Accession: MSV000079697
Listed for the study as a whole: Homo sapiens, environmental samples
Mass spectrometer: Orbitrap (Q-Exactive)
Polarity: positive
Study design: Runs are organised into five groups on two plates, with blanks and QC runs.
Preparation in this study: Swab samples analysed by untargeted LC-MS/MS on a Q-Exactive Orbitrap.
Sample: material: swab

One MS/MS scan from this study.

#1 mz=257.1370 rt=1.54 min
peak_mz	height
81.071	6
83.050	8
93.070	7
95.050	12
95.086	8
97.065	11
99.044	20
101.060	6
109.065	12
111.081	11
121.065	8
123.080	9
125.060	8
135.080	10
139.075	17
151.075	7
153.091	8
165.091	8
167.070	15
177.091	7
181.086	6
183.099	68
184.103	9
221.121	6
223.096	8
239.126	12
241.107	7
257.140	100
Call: The ion is C13H21O5+. Another ion of the same compound would help confirm this.
Peaks:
257.140 = C13H21O5+ precursor
241.107 = C12H17O5+ (loss of CH4)
223.096 = C12H15O4+ (loss of CH6O)
181.086 = C10H13O3+ (loss of C3H8O2)
177.091 = C11H13O2+ (loss of C2H8O3)
167.070 = C9H11O3+ (loss of C4H10O2)
165.091 = C10H13O2+ (loss of C3H8O3)
151.075 = C9H11O2+
139.075 = C8H11O2+
125.060 = C7H9O2+
121.065 = C8H9O+
111.081 = C7H11O+
109.065 = C7H9O+
101.060 = C5H9O2+
99.044 = C5H7O2+
97.065 = C6H9O+
95.086 = C7H11+
95.050 = C6H7O+
93.070 = C7H9+
83.050 = C5H7O+
81.071 = C6H9+
